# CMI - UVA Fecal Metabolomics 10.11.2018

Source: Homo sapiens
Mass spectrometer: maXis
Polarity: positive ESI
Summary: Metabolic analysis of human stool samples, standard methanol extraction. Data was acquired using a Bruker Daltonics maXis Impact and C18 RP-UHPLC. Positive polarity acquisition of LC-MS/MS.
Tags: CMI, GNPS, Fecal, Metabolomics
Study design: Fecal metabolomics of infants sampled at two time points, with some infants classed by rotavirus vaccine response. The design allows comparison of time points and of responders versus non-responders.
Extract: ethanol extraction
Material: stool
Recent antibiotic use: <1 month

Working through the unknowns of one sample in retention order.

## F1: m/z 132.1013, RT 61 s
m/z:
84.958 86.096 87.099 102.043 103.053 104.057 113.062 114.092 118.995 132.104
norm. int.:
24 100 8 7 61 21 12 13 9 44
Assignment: Ion formula C6H14NO2+; adduct and structure open. A better scan would help confirm this.

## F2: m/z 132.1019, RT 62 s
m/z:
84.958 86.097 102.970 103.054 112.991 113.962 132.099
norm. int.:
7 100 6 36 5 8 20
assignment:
- [C5H12N+ (loss of CH2O2)] - - - - -
Assignment: Tentatively Leucine, CC(C)CC(N)C(=O)O or a related isomer (C6H13NO2, [M+H]+). Likely class: Carboxylic acids and derivatives. (p = 0.60).
Possible structures for C6H13NO2 [M+H]+ (probability): Leucine, CC(C)CC(N)C(=O)O 0.60; Isoleucine, CCC(C)C(N)C(=O)O 0.05; other 0.35

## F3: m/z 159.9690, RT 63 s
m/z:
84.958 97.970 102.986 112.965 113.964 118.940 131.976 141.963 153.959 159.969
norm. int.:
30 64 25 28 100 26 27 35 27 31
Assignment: Likely inorganic or metal-containing ion. (p = 0.65)

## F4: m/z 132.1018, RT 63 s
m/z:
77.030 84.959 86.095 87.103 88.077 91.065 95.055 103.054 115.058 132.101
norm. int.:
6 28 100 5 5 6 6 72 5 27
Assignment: Ion formula C6H14NO2+; adduct and structure open. A better scan would help confirm this.

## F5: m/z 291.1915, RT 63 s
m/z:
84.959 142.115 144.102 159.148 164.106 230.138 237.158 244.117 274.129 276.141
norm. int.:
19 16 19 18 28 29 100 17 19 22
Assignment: Ion formula C13H27N2O5+; adduct and structure open. A better scan would help confirm this.

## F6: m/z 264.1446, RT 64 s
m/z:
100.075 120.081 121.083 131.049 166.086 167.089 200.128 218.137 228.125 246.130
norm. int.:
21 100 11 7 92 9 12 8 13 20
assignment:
[C5H10NO+ (loss of C6H12O5)] [C8H10N+ (loss of C3H12O6)] - [C9H7O+ (loss of C2H15NO5)] [C9H12NO2+ (loss of C2H10O4)] - [C10H18NO3+ (loss of CH2O2 + H2O)] - - -
Assignment: Likely formula C11H21NO6 ([M+H]+, ion C11H22NO6+). Likely class: Carboxylic acids and derivatives. (p = 0.84)

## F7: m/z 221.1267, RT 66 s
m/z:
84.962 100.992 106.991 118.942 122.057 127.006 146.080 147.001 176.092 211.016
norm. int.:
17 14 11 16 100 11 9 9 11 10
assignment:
- - - - [C5H9NNaO+ (loss of C5H9NO)] - - - - -
Assignment: Ion formula C10H18N2NaO2+; adduct and structure open. A better scan would help confirm this. (p = 0.93)

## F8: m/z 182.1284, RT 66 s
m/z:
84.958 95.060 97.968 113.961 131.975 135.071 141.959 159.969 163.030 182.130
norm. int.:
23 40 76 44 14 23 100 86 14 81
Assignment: Low-mass fragments fit 95.060 C5H7N2+.
